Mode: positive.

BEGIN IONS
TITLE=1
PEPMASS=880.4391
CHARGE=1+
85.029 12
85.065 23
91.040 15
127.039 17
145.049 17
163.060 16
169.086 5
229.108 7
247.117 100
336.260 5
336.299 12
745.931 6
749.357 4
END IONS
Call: Small ions: 127.039 C6H7O3+, 91.040 C3H7O3+, 85.065 C5H9O+, 85.029 C4H5O2+. No formula scored well. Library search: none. RT = 6.1 min

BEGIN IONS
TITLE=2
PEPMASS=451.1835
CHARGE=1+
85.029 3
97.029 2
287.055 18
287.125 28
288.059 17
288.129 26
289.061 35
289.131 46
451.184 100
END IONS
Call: Neutral losses: C6H10O5 to 289.131. Small ions: 85.029 C4H5O2+. No formula scored well. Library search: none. RT = 4.6 min

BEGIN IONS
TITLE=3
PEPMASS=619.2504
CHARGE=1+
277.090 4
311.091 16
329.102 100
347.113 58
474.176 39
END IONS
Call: Best ion formula, uncertain: C30H39N2O12+. A better scan would help confirm this. Confidence 0.71. RT = 1.8 min.
Annotated peaks: 311.091 = C18H15O5+; 329.102 = C18H17O6+; 347.113 = C18H19O7+; 474.176 = C24H28NO9+

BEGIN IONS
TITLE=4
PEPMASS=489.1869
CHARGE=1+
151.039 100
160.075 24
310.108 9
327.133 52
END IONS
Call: Neutral losses: C6H10O5 to 327.133. Candidate ion formulas, none certain: C24H29N2O9+ (72% of fragment height). If C24H29N2O9+: fragment formulas: 327.133 C18H19N2O4+, 310.108 C18H16NO4+, 160.075 C10H10NO+, 151.039 C8H7O3+. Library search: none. RT = 4.2 min

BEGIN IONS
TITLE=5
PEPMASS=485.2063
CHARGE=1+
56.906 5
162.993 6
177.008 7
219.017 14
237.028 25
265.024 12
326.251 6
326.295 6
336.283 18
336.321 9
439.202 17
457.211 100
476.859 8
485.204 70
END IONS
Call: Neutral losses: CO to 457.211, CH2O2 to 439.202. Candidate ion formulas, none certain: C21H33N4O7S+ (62% of fragment height). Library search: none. RT = 4.9 min

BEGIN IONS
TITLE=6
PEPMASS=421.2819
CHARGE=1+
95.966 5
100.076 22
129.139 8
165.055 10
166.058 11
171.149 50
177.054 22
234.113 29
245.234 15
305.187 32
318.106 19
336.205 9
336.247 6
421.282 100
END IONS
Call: Best ion formula, uncertain: C22H37N4O4+. Confidence 0.85. RT = 1.9 min.
Annotated peaks: 100.076 = C5H10NO+; 129.139 = C7H17N2+; 165.055 = C9H9O3+; 171.149 = C9H19N2O+; 177.054 = C10H9O3+; 234.113 = C13H16NO3+; 245.234 = C12H29N4O+; 305.187 = C17H25N2O3+; 336.205 = C18H28N2O4+•; 421.282 = C22H37N4O4+ (precursor)

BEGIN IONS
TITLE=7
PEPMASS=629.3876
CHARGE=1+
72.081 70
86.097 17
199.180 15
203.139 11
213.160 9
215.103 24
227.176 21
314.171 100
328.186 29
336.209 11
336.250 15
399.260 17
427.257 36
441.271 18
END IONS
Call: Likely formula C29H52N6O9 ([M+H]+, ion C29H53N6O9+). Confidence 0.80. RT = 4.8 min.
Ranked candidates for C29H52N6O9 [M+H]+: 11% CC(C)CC(N)C(=O)NC(CC(=O)O)C(=O)NC(C(=O)NC(C(=O)NC(C)C(=O)NC(CC(C)C)C(=O)O)C(C)C)C(C)C (in silico); 89% none of these
Annotated peaks: 72.081 = C4H10N+; 86.097 = C5H12N+; 199.180 = C11H23N2O+; 203.139 = C9H19N2O3+; 213.160 = C11H21N2O2+; 215.103 = C9H15N2O4+; 227.176 = C12H23N2O2+; 314.171 = C14H24N3O5+; 328.186 = C15H26N3O5+; 336.209 = C23H28O2+•; 336.250 = C15H34N3O5+; 427.257 = C20H35N4O6+; 441.271 = C21H37N4O6+

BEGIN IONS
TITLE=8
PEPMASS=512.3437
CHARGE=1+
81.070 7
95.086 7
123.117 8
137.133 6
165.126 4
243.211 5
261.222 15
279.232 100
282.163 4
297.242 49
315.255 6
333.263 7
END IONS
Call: Small ions: 137.133 C10H17+, 123.117 C9H15+, 95.086 C7H11+, 81.070 C6H9+. No formula scored well. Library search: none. RT = 5.3 min

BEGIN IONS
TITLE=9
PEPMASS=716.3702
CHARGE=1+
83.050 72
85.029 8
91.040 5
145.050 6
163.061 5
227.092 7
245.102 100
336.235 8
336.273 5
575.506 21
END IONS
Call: Small ions: 91.040 C3H7O3+, 85.029 C4H5O2+, 83.050 C5H7O+. No formula scored well. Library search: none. RT = 6.2 min

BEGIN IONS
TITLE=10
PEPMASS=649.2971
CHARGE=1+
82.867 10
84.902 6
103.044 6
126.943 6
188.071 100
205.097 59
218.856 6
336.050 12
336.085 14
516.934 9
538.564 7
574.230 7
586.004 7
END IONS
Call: Candidate ion formulas, none certain: C32H45N2O12+ (57% of fragment height). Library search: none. RT = 3.3 min

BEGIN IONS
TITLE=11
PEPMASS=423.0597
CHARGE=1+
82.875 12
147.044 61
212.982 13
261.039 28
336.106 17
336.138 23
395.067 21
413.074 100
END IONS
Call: Reads as calcium adduct ion (CaC17H19O10+). A better scan would help confirm this. Confidence 0.71. RT = 4.1 min

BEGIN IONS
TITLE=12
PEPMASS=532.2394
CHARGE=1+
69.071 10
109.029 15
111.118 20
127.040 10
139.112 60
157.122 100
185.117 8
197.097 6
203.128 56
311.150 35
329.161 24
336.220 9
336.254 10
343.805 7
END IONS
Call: Likely formula C24H34O12 ([M+NH4]+, ion C24H38NO12+). A better scan would help confirm this. Confidence 0.88. RT = 5.3 min.
Annotated peaks: 69.071 = C5H9+; 109.029 = C6H5O2+; 111.118 = C8H15+; 127.040 = C6H7O3+; 139.112 = C9H15O+; 157.122 = C9H17O2+; 185.117 = C10H17O3+; 197.097 = C14H13O+; 203.128 = C10H19O4+; 311.150 = C16H23O6+; 329.161 = C16H25O7+; 336.254 = C20H34NO3+

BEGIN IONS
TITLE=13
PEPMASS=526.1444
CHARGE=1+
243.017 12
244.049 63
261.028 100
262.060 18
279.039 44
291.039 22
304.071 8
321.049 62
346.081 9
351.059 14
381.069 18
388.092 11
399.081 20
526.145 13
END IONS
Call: Candidate ion formulas, none certain: C16H34NO14P2+ (100% of fragment height); C21H30NNaO11P+ (100% of fragment height). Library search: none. RT = 1.8 min

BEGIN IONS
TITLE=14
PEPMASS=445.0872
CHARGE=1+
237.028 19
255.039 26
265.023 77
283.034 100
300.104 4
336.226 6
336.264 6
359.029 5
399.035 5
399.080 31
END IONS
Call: Neutral losses: C6H10O5 to 283.034, C6H12O6 to 265.023. No formula scored well. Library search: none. RT = 1.8 min

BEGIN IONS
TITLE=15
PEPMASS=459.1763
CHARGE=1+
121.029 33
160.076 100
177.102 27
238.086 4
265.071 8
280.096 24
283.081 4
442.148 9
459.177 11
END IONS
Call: Best ion formula, uncertain: C23H27N2O8+. Confidence 0.80. RT = 3.8 min.
Annotated peaks: 121.029 = C7H5O2+; 160.076 = C10H10NO+; 177.102 = C10H13N2O+; 238.086 = C15H12NO2+; 265.071 = C13H13O6+; 280.096 = C17H14NO3+; 283.081 = C13H15O7+; 442.148 = C23H24NO8+; 459.177 = C23H27N2O8+ (precursor)

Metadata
Organism or sample type: Ficus mexicana
MS platform: Orbitrap Fusion
Setting: botanical garden, adult live plants
Material: leaf
Dataset: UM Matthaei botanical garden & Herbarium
